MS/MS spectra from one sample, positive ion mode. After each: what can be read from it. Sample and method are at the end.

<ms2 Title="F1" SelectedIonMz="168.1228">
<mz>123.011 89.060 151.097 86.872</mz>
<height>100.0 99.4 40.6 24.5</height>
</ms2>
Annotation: Ion formula C6H18NO4+; adduct and structure open. This scan alone may not settle the call. The spectrum may be mixed. Eluted at 24.6 min. Collision energy 40.
Peak formulas, by exact mass: 151.097: C6H15O4+ (loss of NH3); 89.060: C4H9O2+ (loss of C2H9NO2)

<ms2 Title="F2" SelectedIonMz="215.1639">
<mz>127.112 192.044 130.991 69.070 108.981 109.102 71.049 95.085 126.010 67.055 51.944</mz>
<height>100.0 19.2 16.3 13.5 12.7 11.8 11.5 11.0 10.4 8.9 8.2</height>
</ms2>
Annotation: Ion C12H23O3+, likely [M+H]+ of C12H22O3; structure open. Eluted at 24.7 min. Collision energy 40.
Peak formulas, by exact mass: 127.112: C8H15O+ (loss of C4H8O2); 109.102: C8H13+; 95.085: C7H11+; 71.049: C4H7O+; 69.070: C5H9+; 67.055: C5H7+

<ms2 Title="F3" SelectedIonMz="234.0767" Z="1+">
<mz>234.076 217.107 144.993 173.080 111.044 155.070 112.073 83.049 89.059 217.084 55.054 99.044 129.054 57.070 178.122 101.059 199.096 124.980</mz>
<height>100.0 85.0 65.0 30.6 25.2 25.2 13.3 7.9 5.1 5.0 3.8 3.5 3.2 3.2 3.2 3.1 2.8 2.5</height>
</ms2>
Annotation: Ion C7H17NNaO4S+, likely [M+Na]+ of C7H17NO4S; structure open. The spectrum may be mixed. Eluted at 24.7 min. Collision energy 40.

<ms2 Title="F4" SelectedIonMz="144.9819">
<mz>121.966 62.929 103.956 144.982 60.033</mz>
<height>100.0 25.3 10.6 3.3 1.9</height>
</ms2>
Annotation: Reads as inorganic or metal-containing ion. Eluted at 24.7 min. Collision energy 40.

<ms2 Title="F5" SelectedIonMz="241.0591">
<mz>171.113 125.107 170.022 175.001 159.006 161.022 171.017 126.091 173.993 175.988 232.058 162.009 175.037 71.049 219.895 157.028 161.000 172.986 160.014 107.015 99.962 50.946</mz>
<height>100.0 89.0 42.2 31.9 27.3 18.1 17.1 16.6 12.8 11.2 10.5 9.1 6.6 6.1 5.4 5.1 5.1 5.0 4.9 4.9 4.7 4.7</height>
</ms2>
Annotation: Small ions: 71.049 C4H7O+. Formula: undetermined. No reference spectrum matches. The spectrum may be mixed. Eluted at 24.7 min. Collision energy 40.

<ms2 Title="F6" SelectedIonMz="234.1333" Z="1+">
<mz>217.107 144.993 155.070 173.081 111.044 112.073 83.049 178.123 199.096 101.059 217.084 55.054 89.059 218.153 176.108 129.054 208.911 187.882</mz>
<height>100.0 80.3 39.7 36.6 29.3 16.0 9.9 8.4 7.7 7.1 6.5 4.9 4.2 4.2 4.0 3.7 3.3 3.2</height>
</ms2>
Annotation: Likely Lactone G (AA-DEG), O=C1CCCCC(=O)OCCOCCO1 or a close isomer (C10H16O5, [M+NH4]+). Eluted at 24.7 min. Collision energy 40.
Peak formulas, by exact mass: 217.107: C10H17O5+ (loss of NH3); 199.096: C10H15O4+ (loss of H2O + NH3); 173.081: C8H13O4+ (loss of C2H7NO); 155.070: C8H11O3+ (loss of C2H9NO2); 111.044: C6H7O2+; 101.059: C5H9O2+; 89.059: C4H9O2+; 83.049: C5H7O+; 55.054: C4H7+
Candidates for C10H16O5 [M+NH4]+, with the chance of each: 39% Lactone G (AA-DEG), O=C1CCCCC(=O)OCCOCCO1; 3% 9,10-dimethyl-1,4,7-trioxacycloundecane-8,11-dione, CC1C(=O)OCCOCCOC(=O)C1C; 58% none of these

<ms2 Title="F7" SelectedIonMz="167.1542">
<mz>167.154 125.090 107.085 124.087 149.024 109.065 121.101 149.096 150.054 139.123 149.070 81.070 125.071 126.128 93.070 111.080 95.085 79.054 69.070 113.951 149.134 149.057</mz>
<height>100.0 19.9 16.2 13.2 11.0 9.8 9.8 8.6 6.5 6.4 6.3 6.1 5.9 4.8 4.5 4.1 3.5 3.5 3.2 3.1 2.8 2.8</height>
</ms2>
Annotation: Best ion formula, uncertain: C10H19N2+. The call may need more than this one scan. The spectrum may be mixed. Eluted at 24.7 min. Collision energy 40.

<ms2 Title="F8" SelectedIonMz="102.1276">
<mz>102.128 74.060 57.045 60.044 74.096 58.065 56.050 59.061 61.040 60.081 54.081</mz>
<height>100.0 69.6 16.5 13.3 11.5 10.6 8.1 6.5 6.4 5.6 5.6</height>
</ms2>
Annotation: Ion formula C6H16N+; adduct and structure open. May be an in-source fragment. The spectrum may be mixed. Eluted at 24.7 min. Collision energy 40.

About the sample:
Mass spectrometer: Thermo Q Exactive HF-X Orbitrap
Sample: run type: pooled QC; method: data-dependent MS/MS, positive mode; material: Brain; chromatography: HILIC; SeQuant ZIC- pHILIC (150 x 2.1mm,5um)
Data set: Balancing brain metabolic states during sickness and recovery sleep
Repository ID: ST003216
